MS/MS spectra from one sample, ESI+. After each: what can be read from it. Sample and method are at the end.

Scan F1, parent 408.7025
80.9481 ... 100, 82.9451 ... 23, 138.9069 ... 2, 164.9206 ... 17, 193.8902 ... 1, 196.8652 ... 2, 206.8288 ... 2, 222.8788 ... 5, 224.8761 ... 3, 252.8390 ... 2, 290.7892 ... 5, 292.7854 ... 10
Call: Likely inorganic or metal-containing ion. tR 0.7 min.

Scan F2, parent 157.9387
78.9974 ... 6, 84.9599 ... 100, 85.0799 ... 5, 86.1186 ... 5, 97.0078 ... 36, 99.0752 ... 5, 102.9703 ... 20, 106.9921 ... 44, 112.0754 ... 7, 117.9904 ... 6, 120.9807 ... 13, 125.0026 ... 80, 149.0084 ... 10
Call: Likely inorganic or metal-containing ion. A better scan would help confirm this. tR 0.8 min.

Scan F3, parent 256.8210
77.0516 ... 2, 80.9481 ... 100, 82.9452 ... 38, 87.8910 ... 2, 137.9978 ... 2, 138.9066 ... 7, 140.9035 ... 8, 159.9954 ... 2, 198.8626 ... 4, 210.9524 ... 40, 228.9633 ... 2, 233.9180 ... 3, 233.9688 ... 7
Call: Likely inorganic or metal-containing ion. tR 0.8 min.

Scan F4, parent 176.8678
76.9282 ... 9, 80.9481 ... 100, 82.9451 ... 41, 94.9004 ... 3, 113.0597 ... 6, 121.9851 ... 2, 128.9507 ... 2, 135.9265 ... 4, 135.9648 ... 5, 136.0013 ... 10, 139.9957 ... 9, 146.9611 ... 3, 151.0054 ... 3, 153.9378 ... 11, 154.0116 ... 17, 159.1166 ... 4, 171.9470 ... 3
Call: Likely inorganic or metal-containing ion. tR 0.8 min.

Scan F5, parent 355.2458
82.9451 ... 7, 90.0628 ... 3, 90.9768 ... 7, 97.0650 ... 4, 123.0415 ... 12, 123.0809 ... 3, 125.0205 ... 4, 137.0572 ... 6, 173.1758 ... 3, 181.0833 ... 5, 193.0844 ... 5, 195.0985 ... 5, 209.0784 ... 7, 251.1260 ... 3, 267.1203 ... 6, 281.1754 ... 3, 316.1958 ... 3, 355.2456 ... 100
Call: Low-mass fragments fit 173.1758 C8H21N4+, 97.0650 C6H9O+. tR 8.9 min.

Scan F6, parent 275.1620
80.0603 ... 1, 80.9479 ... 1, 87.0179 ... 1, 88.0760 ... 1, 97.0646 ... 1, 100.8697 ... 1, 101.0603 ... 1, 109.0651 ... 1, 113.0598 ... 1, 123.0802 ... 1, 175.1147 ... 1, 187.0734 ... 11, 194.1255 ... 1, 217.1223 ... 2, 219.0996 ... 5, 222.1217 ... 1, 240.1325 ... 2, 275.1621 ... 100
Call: Tentative composition C15H24NaO3+. tR 10.1 min.
Assigned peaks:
- 97.0646 C6H9O+
- 101.0603 C5H9O2+
- 109.0651 C7H9O+
- 113.0598 C6H9O2+
- 187.0734 C10H12NaO2+ (loss of C5H12O)
- 219.0996 C11H16NaO3+ (loss of C4H8)
- 275.1621 C15H24NaO3+ (precursor)

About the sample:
Source given for the study: Coral
MS platform: Q Exactive
Dataset: Coral Organelles
Tags: Coral, non-targted metabolomics
